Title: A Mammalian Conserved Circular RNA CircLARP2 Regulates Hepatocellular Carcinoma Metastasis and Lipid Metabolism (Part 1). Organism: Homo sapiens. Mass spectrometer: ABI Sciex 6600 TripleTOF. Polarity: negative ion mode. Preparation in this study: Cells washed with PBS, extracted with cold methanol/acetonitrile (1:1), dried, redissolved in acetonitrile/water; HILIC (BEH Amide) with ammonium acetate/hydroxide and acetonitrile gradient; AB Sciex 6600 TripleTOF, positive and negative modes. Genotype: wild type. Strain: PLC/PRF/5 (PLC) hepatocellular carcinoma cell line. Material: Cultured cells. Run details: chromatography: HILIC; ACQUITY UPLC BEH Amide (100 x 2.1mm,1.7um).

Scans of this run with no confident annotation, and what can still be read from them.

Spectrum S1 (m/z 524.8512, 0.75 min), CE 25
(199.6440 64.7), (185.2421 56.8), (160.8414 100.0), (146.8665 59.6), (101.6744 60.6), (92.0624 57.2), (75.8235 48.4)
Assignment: Reads as inorganic or metal-containing ion. This scan alone may not settle the call.

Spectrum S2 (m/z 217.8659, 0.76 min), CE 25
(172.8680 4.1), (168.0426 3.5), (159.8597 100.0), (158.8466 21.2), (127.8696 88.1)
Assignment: Reads as inorganic or metal-containing ion.

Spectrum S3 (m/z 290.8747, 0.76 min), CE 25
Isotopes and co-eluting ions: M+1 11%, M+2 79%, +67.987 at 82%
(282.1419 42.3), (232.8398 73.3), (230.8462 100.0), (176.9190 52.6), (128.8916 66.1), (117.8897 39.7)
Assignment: Reads as inorganic or metal-containing ion.
